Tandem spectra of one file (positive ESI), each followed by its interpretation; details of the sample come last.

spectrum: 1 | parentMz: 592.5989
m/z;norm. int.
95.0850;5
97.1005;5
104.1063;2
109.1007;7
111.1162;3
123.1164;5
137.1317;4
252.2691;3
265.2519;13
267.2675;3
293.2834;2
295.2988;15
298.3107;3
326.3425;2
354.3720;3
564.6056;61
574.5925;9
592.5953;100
Precursor loses CO to 564.6056. Ranked ion formulas (unconfirmed): C39H78NO2+, score 0.75. Assuming C39H78NO2+: peaks explained: 574.5925 C39H76NO+, 564.6056 C38H78NO+, 354.3720 C23H48NO+, 298.3107 C19H40NO+, 295.2988 C20H39O+, 267.2675 C18H35O+, 265.2519 C18H33O+, 252.2691 C17H34N+, 137.1317 C10H17+, 123.1164 C9H15+, 111.1162 C8H15+, 109.1007 C8H13+, 97.1005 C7H13+, 95.0850 C7H11+. Elutes at 3896 s.

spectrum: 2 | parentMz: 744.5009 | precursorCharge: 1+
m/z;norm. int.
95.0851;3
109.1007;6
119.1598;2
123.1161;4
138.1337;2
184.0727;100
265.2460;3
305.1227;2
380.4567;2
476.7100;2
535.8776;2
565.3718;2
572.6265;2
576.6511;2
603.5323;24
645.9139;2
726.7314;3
Fragments with one fitting formula: 109.1007 C8H13+. Ranked ion formulas (unconfirmed): C43H70NO9+, score 0.40. Elutes at 3904 s.

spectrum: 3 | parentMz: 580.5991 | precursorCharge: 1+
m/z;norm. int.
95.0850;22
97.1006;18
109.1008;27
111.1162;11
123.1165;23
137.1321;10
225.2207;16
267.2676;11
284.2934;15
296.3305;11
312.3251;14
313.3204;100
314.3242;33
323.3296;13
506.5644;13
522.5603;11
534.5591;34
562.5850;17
Ion formula probably C38H78NO2+. This scan alone may not settle the call. Elutes at 3916 s.
Peak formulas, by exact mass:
- 95.0850 C7H11+
- 97.1006 C7H13+
- 109.1008 C8H13+
- 111.1162 C8H15+
- 123.1165 C9H15+
- 137.1321 C10H17+
- 225.2207 C15H29O+
- 267.2676 C18H35O+
- 284.2934 C18H38NO+
- 296.3305 C20H42N+
- 312.3251 C20H42NO+
- 323.3296 C22H43O+
- 506.5644 C35H72N+
- 522.5603 C35H72NO+
- 534.5591 C36H72NO+

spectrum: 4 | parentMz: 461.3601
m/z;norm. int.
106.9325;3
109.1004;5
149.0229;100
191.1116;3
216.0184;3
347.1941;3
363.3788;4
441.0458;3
Ion formula probably C29H49O4+. Class: Benzene and substituted derivatives. Elutes at 3920 s.
Peak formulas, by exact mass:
- 109.1004 C8H13+
- 149.0229 C8H5O3+
Possible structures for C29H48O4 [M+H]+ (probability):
- 0.27 1-O-decyl 2-O-undecyl benzene-1,2-dicarboxylate, CCCCCCCCCCCOC(=O)c1ccccc1C(=O)OCCCCCCCCCC
- 0.09 1-O-decyl 2-O-(9-methyldecyl) benzene-1,2-dicarboxylate, CCCCCCCCCCOC(=O)c1ccccc1C(=O)OCCCCCCCCC(C)C
- 0.06 2-O-(8-methylnonyl) 1-O-undecyl benzene-1,2-dicarboxylate, CCCCCCCCCCCOC(=O)c1ccccc1C(=O)OCCCCCCCC(C)C
- 0.03 CCCCCCCCCCCCCOC(=O)c1ccccc1C(=O)OC(C)CCCC(C)C
- 0.55 something else

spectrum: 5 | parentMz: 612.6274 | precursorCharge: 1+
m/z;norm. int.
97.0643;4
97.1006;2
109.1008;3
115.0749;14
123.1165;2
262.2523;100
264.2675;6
Ranked ion formulas (unconfirmed): C39H82NO3+, score 0.82. Assuming C39H82NO3+: fragment formulas: 264.2675 C18H34N+, 262.2523 C18H32N+, 115.0749 C6H11O2+. Elutes at 3922 s.

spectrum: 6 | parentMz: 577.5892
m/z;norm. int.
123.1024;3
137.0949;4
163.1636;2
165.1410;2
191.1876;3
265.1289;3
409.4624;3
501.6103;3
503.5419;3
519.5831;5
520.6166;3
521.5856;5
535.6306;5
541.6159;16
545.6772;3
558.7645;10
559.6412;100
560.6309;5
Ion formula probably C39H77O2+. This scan alone may not settle the call. Elutes at 3928 s.

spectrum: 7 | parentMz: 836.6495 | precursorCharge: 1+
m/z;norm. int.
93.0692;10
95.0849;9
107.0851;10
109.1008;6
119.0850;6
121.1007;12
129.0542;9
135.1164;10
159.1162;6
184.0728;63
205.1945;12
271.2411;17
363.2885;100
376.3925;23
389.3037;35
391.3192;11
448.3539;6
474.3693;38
Ion formula probably C49H91NO7P+. Elutes at 3928 s.
Peak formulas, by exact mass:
- 93.0692 C7H9+
- 95.0849 C7H11+
- 107.0851 C8H11+
- 109.1008 C8H13+
- 119.0850 C9H11+
- 121.1007 C9H13+
- 129.0542 C6H9O3+
- 135.1164 C10H15+
- 159.1162 C12H15+
- 184.0728 C5H15NO4P+
- 205.1945 C15H25+
- 271.2411 C20H31+
- 363.2885 C23H39O3+
- 376.3925 C26H50N+
- 389.3037 C25H41O3+
- 391.3192 C25H43O3+
- 474.3693 C26H53NO4P+

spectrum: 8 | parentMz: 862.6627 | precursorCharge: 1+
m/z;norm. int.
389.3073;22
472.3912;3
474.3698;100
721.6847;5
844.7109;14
Ion formula C51H93NO7P+; adduct and structure open. Class: Glycerophospholipids. This scan alone may not settle the call. Elutes at 3933 s.
Peak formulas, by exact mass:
- 389.3073 C28H39N+•
- 721.6847 C50H89O2+

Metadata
Organism or sample type: Homo sapiens
Instrument: LTQ Orbitrap Velos
Preparation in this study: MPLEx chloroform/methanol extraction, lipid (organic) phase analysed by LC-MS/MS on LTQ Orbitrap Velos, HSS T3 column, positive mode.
This injection: extract: MPLEx chloroform phase (lipids); time: 12 h; material: primary human microvascular endothelial cells; method: lipidomics, positive mode, HSS T3 column, LTQ Orbitrap Velos; treatment: icMERS-CoV infection
Project: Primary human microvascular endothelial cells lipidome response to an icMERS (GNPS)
